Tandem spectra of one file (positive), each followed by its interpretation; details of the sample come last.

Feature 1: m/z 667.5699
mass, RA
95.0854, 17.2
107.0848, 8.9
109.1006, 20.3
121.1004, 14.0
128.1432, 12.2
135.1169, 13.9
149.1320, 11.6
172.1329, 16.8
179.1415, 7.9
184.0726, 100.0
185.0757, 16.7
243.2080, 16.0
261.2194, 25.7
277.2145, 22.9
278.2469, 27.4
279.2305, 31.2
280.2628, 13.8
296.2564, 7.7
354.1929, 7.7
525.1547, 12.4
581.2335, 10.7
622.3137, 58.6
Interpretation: Small ions: 172.1329 C9H18NO2+, 149.1320 C11H17+, 135.1169 C10H15+, 128.1432 C8H18N+, 121.1004 C9H13+, 109.1006 C8H13+, 107.0848 C8H11+, 95.0854 C7H11+. It comes off at 1363 s.

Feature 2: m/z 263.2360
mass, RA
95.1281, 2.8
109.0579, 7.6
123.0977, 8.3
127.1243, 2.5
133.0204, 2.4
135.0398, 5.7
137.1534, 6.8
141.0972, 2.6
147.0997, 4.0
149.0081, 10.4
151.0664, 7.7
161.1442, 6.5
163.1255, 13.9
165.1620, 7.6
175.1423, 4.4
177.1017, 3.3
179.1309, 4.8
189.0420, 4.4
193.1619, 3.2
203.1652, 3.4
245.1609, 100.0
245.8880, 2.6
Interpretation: Composition C18H31O+; not identified further. This scan alone may not settle the call. Some main peaks are unassigned, so the spectrum may be mixed. It comes off at 1369 s.

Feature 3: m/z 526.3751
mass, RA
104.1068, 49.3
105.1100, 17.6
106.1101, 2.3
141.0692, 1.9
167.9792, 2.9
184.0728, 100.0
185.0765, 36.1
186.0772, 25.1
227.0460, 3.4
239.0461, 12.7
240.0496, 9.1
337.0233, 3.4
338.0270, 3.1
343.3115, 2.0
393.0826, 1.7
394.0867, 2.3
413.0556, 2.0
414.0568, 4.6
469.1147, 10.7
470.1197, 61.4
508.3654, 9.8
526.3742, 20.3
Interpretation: Composition C26H55NO7P+; not identified further. What was isolated is the M+2 isotope of that ion. It comes off at 1371 s.

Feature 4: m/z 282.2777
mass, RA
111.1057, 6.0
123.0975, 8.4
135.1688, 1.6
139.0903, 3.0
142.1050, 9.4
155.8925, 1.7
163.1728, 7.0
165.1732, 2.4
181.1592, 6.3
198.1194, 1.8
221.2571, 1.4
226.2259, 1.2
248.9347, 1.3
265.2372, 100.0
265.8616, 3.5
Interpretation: Ion formula probably C18H36NO+. Some main peaks are unassigned, so the spectrum may be mixed. It comes off at 1393 s.

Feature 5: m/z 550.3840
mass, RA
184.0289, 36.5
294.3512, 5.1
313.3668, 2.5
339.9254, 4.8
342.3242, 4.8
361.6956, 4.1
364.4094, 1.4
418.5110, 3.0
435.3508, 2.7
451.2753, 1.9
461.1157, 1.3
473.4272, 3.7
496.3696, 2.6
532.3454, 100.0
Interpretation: Composition C28H57NO7P+; not identified further. This scan alone may not settle the call. It comes off at 1399 s.

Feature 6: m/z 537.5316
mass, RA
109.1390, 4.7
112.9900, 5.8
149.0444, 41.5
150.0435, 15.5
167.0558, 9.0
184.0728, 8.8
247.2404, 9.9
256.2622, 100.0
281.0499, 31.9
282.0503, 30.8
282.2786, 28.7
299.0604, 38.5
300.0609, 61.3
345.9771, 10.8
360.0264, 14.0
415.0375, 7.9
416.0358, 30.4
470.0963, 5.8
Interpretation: Small ions: 167.0558 C6H7N4O2+, 149.0444 C5H9O5+. It comes off at 1400 s.

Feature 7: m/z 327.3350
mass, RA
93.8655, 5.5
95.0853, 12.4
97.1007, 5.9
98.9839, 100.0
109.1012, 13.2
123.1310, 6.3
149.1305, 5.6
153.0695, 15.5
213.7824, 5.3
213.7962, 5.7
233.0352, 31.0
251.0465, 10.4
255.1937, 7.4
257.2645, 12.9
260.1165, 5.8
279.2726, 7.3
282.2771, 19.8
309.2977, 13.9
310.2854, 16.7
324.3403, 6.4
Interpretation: Ion formula probably C20H43N2O+. This scan alone may not settle the call. It comes off at 1409 s.

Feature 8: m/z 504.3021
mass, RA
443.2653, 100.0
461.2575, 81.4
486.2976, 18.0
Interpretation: Ion formula probably C23H48NNaO7P+. This scan alone may not settle the call. Some main peaks are unassigned, so the spectrum may be mixed. It comes off at 1416 s.

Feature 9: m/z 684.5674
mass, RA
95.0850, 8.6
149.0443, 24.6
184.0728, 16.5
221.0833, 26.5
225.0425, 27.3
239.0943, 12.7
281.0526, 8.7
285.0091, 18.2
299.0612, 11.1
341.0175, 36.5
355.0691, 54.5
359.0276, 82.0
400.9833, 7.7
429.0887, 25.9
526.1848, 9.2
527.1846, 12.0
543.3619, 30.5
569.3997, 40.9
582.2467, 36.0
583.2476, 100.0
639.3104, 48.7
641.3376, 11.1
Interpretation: Small ions: 149.0443 C5H9O5+, 95.0850 C7H11+. It comes off at 1418 s.

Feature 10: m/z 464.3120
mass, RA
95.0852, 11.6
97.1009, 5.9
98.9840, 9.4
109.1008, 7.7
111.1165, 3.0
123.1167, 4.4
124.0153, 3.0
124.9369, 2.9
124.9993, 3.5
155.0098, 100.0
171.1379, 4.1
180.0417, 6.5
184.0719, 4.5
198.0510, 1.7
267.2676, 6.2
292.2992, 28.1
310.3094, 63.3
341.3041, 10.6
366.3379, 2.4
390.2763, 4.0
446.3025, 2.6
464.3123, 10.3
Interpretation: Ion C23H47NO6P+, likely [M+H]+ of C23H46NO6P; structure open. Likely class: Glycerophospholipids. (p = 0.78). It comes off at 1423 s.
Peaks: 95.0852 = C7H11+ | 97.1009 = C7H13+ | 98.9840 = H4O4P+ | 109.1008 = C8H13+ | 123.1167 = C9H15+ | 155.0098 = C3H8O5P+ | 171.1379 = C10H19O2+ | 180.0417 = C5H11NO4P+ | 267.2676 = C18H35O+ | 292.2992 = C20H38N+ | 310.3094 = C20H40NO+ | 341.3041 = C21H41O3+ | 464.3123 = C23H47NO6P+ (precursor)

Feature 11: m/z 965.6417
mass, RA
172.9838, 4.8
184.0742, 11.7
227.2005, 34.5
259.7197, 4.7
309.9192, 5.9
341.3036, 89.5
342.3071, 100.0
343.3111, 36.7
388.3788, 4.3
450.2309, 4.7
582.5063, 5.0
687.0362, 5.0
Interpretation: Ion formula probably C46H97N2O14P2+. What was isolated is the M+2 isotope of that ion. (p = 0.73). It comes off at 1429 s.

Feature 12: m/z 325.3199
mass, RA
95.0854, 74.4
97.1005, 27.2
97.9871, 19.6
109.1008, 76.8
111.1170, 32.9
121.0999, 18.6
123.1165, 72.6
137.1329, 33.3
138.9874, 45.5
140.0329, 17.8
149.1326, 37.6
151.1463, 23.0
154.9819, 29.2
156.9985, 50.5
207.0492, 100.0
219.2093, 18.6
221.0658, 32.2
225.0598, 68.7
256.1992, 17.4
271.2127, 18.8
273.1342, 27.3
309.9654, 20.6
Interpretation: Small ions: 123.1165 C9H15+, 111.1170 C8H15+, 109.1008 C8H13+, 97.1005 C7H13+, 95.0854 C7H11+. It comes off at 1430 s.

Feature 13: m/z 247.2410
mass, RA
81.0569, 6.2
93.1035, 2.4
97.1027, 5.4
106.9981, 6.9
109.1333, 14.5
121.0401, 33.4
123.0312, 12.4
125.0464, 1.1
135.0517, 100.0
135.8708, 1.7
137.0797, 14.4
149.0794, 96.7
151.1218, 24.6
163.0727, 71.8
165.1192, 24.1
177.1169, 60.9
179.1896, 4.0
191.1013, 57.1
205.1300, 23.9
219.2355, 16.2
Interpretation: Composition C18H31+; not identified further. This scan alone may not settle the call. Some main peaks are unassigned, so the spectrum may be mixed. It comes off at 1435 s.

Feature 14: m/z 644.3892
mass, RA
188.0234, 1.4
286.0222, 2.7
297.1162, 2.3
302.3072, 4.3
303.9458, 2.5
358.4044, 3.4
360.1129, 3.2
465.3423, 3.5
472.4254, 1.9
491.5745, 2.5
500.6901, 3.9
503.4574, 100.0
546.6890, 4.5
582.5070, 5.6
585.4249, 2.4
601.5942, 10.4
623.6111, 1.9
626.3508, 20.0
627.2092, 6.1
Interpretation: Ion formula probably C33H59NO9P+. This scan alone may not settle the call. It comes off at 1439 s.

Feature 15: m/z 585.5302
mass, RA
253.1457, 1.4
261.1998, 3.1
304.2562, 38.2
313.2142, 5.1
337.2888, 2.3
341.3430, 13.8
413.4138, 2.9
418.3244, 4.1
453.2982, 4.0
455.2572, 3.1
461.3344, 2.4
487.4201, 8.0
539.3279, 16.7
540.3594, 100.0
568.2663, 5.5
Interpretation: Ion formula probably C36H70N2NaO2+. This ion alone may not settle the call. Some main peaks are unassigned, so the spectrum may be mixed. It comes off at 1440 s.

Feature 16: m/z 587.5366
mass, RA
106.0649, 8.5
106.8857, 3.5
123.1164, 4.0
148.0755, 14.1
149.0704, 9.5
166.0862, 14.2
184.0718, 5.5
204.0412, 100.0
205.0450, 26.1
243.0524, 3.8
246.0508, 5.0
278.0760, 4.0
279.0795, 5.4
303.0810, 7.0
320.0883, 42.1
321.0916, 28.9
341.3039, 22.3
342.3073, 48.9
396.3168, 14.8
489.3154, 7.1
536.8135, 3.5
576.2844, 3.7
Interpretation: Small ions: 166.0862 C9H12NO2+, 106.0649 C7H8N+. It comes off at 1443 s.

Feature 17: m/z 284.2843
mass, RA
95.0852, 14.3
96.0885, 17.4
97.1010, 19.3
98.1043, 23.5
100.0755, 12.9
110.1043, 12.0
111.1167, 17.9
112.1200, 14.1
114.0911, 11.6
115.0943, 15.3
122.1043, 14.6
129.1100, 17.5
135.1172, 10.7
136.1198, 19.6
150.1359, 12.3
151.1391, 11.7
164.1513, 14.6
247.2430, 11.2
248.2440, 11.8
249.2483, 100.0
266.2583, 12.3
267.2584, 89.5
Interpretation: Neutral losses: NH3 to 267.2584, H2O + NH3 to 249.2483. It comes off at 1477 s.

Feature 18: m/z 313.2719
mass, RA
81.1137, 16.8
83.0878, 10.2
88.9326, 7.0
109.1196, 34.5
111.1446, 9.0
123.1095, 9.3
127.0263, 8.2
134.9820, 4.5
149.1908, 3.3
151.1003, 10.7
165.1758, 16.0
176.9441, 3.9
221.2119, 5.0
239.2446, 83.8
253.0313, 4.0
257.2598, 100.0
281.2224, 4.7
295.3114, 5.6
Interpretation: Composition C19H37O3+; not identified further. This scan alone may not settle the call. It comes off at 1479 s.

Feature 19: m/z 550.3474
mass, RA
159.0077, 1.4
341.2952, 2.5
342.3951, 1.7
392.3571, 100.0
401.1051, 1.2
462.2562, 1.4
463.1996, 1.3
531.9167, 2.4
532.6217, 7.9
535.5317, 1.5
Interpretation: Ion formula probably C27H53NO8P+. This scan alone may not settle the call. (p = 0.82). It comes off at 1494 s.

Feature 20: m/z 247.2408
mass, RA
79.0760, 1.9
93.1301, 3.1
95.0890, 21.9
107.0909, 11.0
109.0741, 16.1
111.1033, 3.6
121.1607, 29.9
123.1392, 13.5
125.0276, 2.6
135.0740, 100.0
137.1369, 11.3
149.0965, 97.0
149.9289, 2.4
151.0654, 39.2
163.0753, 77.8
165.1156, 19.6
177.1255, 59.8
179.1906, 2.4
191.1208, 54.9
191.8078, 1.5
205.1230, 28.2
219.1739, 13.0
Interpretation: Composition C18H31+; not identified further. This scan alone may not settle the call. Some main peaks are unassigned, so the spectrum may be mixed. It comes off at 1499 s.

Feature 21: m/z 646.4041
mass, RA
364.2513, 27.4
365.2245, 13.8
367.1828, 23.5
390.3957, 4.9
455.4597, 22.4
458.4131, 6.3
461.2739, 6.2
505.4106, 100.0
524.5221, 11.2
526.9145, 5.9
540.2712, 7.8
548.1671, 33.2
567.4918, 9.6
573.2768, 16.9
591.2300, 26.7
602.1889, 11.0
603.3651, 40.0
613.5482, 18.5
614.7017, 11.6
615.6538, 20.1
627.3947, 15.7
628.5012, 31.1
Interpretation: Ion formula probably C33H61NO9P+. This scan alone may not settle the call. It comes off at 1502 s.

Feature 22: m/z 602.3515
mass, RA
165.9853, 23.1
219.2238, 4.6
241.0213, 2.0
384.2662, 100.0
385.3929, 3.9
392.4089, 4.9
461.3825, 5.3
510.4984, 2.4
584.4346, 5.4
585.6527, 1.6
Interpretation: [M+Na]+ of C34H49N3O5, probably Cn1c(=O)n(Cc2cc(C(C)(C)C)c(O)c(C(C)(C)C)c2)c(=O)n(Cc2cc(C(C)(C)C)c(O)c(C(C)(C)C)c2)c1=O. Likely class: Benzene and substituted derivatives. This scan alone may not settle the call. (p = 0.72). It comes off at 1506 s.
Chance of each structure for C34H49N3O5 [M+Na]+: Cn1c(=O)n(Cc2cc(C(C)(C)C)c(O)c(C(C)(C)C)c2)c(=O)n(Cc2cc(C(C)(C)C)c(O)c(C(C)(C)C)c2)c1=O 72% | none of these 28%
Peaks: 165.9853 = C3HN3NaO4+

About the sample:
Source: Mus musculus
Acquired on: LTQ Orbitrap Velos
Extract: MPLEx chloroform/methanol, lipid phase
Method: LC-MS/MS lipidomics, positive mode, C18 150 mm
Time: 6 days
Strain: C57BL/6J
Treatment: mock (PBS)
Material: brain cortex
Dataset: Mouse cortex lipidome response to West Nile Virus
